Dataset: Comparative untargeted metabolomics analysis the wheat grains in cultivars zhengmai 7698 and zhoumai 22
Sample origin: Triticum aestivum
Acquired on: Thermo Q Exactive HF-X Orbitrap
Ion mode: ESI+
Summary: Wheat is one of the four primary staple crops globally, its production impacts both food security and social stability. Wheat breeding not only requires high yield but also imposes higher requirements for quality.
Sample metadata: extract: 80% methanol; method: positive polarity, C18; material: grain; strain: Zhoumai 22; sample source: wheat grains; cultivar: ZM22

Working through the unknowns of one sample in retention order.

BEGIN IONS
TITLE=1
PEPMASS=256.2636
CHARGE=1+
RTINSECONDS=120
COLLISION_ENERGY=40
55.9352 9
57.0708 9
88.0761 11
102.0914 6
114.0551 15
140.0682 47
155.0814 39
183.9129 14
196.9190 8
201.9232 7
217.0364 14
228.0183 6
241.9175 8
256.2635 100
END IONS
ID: Ion formula probably C16H34NO+. This spectrum alone may not be enough to confirm it. The spectrum may be mixed.

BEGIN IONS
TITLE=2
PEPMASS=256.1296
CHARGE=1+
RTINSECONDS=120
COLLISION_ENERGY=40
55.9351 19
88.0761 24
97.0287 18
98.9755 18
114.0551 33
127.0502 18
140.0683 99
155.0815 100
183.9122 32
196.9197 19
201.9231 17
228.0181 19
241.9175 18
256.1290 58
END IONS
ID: The ion is C11H18N3O4+. This scan alone may not settle the call. The spectrum may be mixed.

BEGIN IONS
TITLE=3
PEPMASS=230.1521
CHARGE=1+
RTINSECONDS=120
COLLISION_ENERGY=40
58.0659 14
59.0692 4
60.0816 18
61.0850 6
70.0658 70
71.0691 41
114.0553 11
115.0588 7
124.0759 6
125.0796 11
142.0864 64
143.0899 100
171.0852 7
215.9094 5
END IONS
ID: By mass alone: 70.0658 C4H8N+, 60.0816 C3H10N+, 58.0659 C3H8N+. No confident formula. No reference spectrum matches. The spectrum may be mixed.

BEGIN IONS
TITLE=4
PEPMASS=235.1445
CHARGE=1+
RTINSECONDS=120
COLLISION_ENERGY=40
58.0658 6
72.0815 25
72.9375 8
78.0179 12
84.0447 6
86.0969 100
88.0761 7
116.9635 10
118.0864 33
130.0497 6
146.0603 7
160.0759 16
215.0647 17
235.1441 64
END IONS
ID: Ion formula probably C13H19N2O2+. This spectrum alone may not be enough to confirm it. Estimated probability 0.65. The spectrum may be mixed.
Ranked candidates for C13H18N2O2 [M+H]+: CC(O)CNCCc1c[nH]c2ccc(O)cc12, p=0.29; something else, p=0.71

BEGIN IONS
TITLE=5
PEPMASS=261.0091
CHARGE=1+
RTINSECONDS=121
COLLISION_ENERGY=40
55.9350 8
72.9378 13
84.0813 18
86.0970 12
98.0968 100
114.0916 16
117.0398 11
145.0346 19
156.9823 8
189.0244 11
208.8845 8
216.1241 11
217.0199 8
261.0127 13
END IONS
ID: No confident formula. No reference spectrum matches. The spectrum may be mixed.

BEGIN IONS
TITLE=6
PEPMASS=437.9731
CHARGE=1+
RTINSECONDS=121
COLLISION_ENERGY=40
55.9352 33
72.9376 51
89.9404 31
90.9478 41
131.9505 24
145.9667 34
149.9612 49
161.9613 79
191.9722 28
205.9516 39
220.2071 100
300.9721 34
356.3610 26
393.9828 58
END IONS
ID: Reads as inorganic or metal-containing ion. Estimated probability 0.65.

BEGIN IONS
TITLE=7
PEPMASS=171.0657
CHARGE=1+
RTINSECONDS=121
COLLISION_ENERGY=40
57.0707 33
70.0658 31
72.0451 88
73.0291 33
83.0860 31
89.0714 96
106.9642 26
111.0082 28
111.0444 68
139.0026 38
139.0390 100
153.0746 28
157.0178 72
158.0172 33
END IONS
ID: Neutral losses: CH4O to 139.0390, C2H4O2 to 111.0444. By mass alone: 111.0444 C6H7O2+, 89.0714 C3H9N2O+, 57.0707 C4H9+. No confident formula. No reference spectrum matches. The spectrum may be mixed.

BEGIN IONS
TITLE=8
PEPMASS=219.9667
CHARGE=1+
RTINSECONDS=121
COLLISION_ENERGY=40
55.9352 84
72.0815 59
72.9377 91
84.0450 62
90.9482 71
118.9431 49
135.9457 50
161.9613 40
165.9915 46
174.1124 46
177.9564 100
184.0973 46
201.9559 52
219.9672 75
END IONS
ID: Reads as inorganic or metal-containing ion. Estimated probability 0.80. The spectrum may be mixed.

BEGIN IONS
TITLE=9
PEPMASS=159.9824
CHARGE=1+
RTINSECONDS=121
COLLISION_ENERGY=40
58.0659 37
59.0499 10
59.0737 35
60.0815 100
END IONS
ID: No confident formula. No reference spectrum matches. The spectrum may be mixed.

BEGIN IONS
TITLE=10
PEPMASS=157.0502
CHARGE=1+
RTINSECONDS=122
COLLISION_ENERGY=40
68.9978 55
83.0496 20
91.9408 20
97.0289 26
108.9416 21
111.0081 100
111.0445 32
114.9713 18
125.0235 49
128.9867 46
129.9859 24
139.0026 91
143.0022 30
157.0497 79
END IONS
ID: Neutral losses: CH4O to 125.0235, CH2O2 to 111.0445, C2H6O to 111.0081. By mass alone: 125.0235 C6H5O3+, 111.0445 C6H7O2+, 111.0081 C5H3O3+. No confident formula. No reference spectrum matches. The spectrum may be mixed.

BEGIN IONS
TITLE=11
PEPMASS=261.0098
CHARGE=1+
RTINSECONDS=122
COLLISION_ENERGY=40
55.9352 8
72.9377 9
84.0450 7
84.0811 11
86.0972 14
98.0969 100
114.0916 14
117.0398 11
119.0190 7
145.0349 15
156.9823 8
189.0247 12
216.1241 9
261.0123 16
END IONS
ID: No confident formula. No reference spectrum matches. The spectrum may be mixed.

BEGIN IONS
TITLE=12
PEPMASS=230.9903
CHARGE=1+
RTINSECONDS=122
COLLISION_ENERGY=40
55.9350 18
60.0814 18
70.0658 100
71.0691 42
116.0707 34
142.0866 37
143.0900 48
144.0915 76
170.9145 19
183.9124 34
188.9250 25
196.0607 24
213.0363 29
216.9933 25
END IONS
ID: No confident formula. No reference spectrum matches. The spectrum may be mixed.

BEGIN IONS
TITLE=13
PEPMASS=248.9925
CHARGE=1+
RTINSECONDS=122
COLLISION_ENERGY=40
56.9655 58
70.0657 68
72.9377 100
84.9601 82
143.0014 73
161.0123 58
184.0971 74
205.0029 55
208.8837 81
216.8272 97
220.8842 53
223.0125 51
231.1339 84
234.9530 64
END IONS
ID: Neutral losses: CO2 to 205.0029. No confident formula. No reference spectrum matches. The spectrum may be mixed.

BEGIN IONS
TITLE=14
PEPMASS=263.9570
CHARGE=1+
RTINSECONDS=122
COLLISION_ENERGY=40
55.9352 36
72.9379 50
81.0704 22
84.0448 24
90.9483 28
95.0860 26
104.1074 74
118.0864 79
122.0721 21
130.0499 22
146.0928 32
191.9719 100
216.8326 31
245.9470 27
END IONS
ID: Reads as inorganic or metal-containing ion. Estimated probability 0.80. The spectrum may be mixed.

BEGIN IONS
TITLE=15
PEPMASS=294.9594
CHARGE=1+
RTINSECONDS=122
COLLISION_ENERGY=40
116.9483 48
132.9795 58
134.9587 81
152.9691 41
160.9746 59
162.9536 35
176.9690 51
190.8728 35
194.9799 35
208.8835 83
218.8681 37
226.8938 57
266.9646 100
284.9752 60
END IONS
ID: Reads as inorganic or metal-containing ion. Estimated probability 0.80. The spectrum may be mixed.
